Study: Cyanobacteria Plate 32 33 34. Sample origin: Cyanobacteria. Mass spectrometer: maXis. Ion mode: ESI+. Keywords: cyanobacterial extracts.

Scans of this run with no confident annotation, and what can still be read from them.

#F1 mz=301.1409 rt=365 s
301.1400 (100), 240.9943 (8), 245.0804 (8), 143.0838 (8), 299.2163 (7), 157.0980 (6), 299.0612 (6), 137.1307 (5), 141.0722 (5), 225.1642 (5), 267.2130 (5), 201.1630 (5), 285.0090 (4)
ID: C16H22NaO4+; most likely C16H22O4 as [M+Na]+. No structure assigned.

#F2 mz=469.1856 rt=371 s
149.0231 (100, C8H5O3+), 469.1849 (76, C26H29O8+ (precursor)), 383.1124 (35, C21H19O7+), 235.0951 (32, C13H15O4+), 217.0862 (18, C13H13O3+), 199.0757 (17, C13H11O2+), 297.0432 (12), 218.0880 (12), 384.1119 (10), 236.0978 (10), 401.1235 (8, C21H21O8+), 237.0928 (8), 167.0307 (7), 172.0925 (6), 402.1279 (5), 303.1625 (5), 253.1037 (5)
ID: Ion formula probably C26H29O8+.
Candidates for C26H28O8 [M+H]+, with the chance of each: CC1(C)COC(=O)c2ccccc2C(=O)OCC(C)(C)COC(=O)c2ccccc2C(=O)OC1 0.36 | CC1(C)COC(=O)c2ccc(cc2)C(=O)OCC(C)(C)COC(=O)c2ccc(cc2)C(=O)OC1 0.08 | CC1(C)COC(=O)c2cccc(c2)C(=O)OCC(C)(C)COC(=O)c2cccc(c2)C(=O)OC1 0.06 | other 0.50

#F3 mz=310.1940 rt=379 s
228.1520 (100, C13H23ClN+), 230.1484 (26), 175.1474 (22, C13H19+), 310.1927 (17, C18H29ClNO+ (precursor)), 229.1544 (16), 192.1740 (8, C13H22N+), 101.0155 (6, C5H6Cl+), 119.0858 (3), 105.0700 (3), 149.1315 (2), 147.1164 (2), 107.0854 (2), 103.0125 (2), 133.1007 (2), 231.1514 (2)
ID: Likely Janthielamide, CC(C)=CC(=O)NCCC(C)C=CCC(C)C=CC=CCl or a close isomer (C18H28ClNO, [M+H]+).
Candidates for C18H28ClNO [M+H]+, with the chance of each: Janthielamide, CC(C)=CC(=O)NCCC(C)C=CCC(C)C=CC=CCl 0.79 | other 0.21

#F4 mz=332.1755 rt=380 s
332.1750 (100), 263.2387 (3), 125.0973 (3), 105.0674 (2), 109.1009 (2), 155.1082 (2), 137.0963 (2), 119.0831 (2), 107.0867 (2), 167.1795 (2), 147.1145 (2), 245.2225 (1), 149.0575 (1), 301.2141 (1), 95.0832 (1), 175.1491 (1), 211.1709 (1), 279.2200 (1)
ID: The ion is C18H28ClNNaO+. This ion alone may not settle the call.

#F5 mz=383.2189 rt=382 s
323.1965 (100, C20H28NaO2+), 324.2028 (25), 341.2093 (22, C20H30NaO3+), 142.1213 (9), 383.2206 (8, C22H32NaO4+ (precursor)), 226.2115 (7), 107.0505 (6), 325.2036 (6), 173.1190 (5), 227.2388 (5)
ID: C22H32NaO4+; most likely C22H32O4 as [M+Na]+. No structure assigned. A better scan would help confirm this.
Candidates for C22H32O4 [M+Na]+, with the chance of each: C=CC1(C)CC2=CCC3C(C)(C(=O)O)CCCC3(C)C2CC1OC(C)=O 0.31 | 12-Acetoxyabietic acid, CC(=O)OC1CC2C(=CCC3C(C)(C(=O)O)CCCC23C)C=C1C(C)C 0.03 | other 0.66

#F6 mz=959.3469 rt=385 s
491.1677 (100), 509.1786 (81), 510.1806 (33), 492.1690 (22), 511.1816 (15), 493.1673 (6), 337.2343 (6, C18H34NaO4+), 229.0780 (5), 532.1926 (5)
ID: Ion formula probably C52H56NaO16+. This ion alone may not settle the call.

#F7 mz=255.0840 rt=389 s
213.0363 (100, C13H9OS+), 255.0824 (73, C16H15OS+ (precursor)), 214.0400 (18), 172.0953 (15), 184.0329 (12, C12H8S+•), 215.0345 (11), 185.0400 (6), 173.1330 (5), 236.0692 (3), 155.0882 (3)
ID: [M+H]+ of C16H14OS, probably 2-Isopropylthioxanthone, CC(C)c1ccc2sc3ccccc3c(=O)c2c1.
Candidates for C16H14OS [M+H]+, with the chance of each: 2-Isopropylthioxanthone, CC(C)c1ccc2sc3ccccc3c(=O)c2c1 0.80 | other 0.20

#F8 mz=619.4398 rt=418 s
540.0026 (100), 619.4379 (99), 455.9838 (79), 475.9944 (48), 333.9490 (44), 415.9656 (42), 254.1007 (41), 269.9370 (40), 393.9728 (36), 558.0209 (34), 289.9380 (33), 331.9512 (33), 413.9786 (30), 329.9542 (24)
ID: Ion formula probably C31H64NaO10+. This ion alone may not settle the call. Some main peaks are unassigned, so the spectrum may be mixed.

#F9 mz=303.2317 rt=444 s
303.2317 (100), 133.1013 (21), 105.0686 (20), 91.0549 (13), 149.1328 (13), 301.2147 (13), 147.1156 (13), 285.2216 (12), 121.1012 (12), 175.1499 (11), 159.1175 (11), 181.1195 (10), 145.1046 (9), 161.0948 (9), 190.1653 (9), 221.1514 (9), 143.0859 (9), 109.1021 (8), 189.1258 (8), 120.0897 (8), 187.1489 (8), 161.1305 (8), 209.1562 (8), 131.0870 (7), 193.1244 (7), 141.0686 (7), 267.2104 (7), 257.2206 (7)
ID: A weak lead: FA 20:5, C20H30O2, [M+H]+.

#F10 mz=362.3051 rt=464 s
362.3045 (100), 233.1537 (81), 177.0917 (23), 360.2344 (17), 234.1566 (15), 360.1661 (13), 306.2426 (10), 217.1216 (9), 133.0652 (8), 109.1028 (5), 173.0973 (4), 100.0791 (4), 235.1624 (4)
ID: Ion formula probably C21H41NNaO2+. This ion alone may not settle the call.

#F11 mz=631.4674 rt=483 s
327.2292 (100, C20H32NaO2+), 345.2386 (27, C20H34NaO3+), 328.2315 (25), 631.4651 (18, C40H64NaO4+ (precursor)), 325.2688 (8), 329.2325 (7), 346.2443 (5), 326.2775 (5), 347.2514 (4), 321.2351 (4), 330.2342 (3)
ID: Ion formula probably C40H64NaO4+.

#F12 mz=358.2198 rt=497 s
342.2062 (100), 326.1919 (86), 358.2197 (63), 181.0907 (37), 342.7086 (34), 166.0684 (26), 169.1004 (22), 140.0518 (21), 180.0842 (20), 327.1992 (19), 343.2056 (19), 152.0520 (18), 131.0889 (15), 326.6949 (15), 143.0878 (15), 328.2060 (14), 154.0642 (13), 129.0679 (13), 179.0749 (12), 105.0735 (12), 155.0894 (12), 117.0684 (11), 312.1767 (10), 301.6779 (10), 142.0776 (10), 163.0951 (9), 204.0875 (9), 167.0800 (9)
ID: Losses from the precursor: CH4O to 326.1919, C2H6O to 312.1767. No confident formula. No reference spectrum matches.

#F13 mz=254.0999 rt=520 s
172.0964 (100, C8H14NO3+), 103.0762 (26, C5H11O2+), 117.0908 (23, C6H13O2+), 145.1234 (18), 149.1319 (17), 254.0989 (17, C10H17NNaO5+ (precursor)), 173.1534 (17), 173.0968 (16), 237.2253 (13), 101.0604 (13, C5H9O2+), 107.0867 (12), 194.0800 (12, C10H12NO3+), 186.1135 (12, C9H16NO3+), 163.1463 (11), 137.1308 (11), 187.1706 (10), 159.1384 (9), 215.2014 (9), 195.1730 (9), 139.1117 (9, C9H15O+), 153.1314 (8), 95.0861 (7, C7H11+), 93.0738 (7), 131.1060 (7, C7H15O2+)
ID: C10H17NNaO5+; most likely C10H17NO5 as [M+Na]+. No structure assigned. A better scan would help confirm this.
Candidates for C10H17NO5 [M+Na]+, with the chance of each: 2-[acetyl(2-acetyloxyethyl)amino]ethyl acetate, CC(=O)OCCN(CCOC(C)=O)C(C)=O 0.34 | (2-acetamido-3-acetyloxybutyl) acetate, CC(=O)NC(COC(C)=O)C(C)OC(C)=O 0.03 | other 0.63

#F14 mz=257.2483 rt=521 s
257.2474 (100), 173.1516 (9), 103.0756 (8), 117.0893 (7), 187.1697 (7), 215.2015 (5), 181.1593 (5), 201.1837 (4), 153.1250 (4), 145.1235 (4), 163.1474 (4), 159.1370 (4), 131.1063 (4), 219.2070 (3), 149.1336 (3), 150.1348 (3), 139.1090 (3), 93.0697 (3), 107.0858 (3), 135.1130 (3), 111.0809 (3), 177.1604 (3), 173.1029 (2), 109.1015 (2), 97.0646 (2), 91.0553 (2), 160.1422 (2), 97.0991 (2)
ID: The ion is C16H33O2+. A better scan would help confirm this.

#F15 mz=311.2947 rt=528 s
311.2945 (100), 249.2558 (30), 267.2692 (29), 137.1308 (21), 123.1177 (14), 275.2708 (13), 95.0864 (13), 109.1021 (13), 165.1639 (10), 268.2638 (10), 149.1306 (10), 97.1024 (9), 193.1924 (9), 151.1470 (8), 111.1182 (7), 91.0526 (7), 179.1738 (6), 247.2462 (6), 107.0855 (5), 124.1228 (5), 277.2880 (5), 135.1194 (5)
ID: The ion is C20H39O2+. A better scan would help confirm this.

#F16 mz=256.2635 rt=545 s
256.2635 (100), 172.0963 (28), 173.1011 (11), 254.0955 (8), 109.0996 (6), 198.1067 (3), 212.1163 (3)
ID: Ion formula probably C16H34NO+.

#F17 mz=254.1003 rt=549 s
172.0970 (100, C8H14NO3+), 254.0988 (28, C10H17NNaO5+ (precursor)), 173.0961 (8), 194.0793 (7, C8H13NNaO3+), 174.1115 (6, C8H16NO3+), 252.1378 (5)
ID: C10H17NNaO5+; most likely C10H17NO5 as [M+Na]+. No structure assigned. A better scan would help confirm this.
Candidates for C10H17NO5 [M+Na]+, with the chance of each: 2-[acetyl(2-acetyloxyethyl)amino]ethyl acetate, CC(=O)OCCN(CCOC(C)=O)C(C)=O 0.35 | other 0.65

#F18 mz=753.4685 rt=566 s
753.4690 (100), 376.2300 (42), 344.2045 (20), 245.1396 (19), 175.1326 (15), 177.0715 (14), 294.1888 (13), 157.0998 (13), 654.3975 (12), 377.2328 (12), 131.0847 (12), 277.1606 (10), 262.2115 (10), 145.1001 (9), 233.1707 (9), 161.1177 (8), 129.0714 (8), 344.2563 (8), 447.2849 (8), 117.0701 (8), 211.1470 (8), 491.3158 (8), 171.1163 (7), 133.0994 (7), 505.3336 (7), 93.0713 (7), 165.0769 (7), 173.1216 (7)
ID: Low-mass fragments fit 171.1163 C13H15+, 161.1177 C8H17O3+, 117.0701 C9H9+. No confident formula. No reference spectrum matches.

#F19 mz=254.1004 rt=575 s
172.0975 (100, C8H14NO3+), 254.0998 (18, C10H17NNaO5+ (precursor)), 173.1008 (9), 186.1076 (8), 101.0551 (6), 182.0559 (5)
ID: C10H17NNaO5+; most likely C10H17NO5 as [M+Na]+. No structure assigned.
Candidates for C10H17NO5 [M+Na]+, with the chance of each: 2-[acetyl(2-acetyloxyethyl)amino]ethyl acetate, CC(=O)OCCN(CCOC(C)=O)C(C)=O 0.42 | (2-acetamido-3-acetyloxybutyl) acetate, CC(=O)NC(COC(C)=O)C(C)OC(C)=O 0.04 | CC(=O)OCC(COC(C)=O)N(C)C(C)=O (in silico) 0.03 | other 0.51
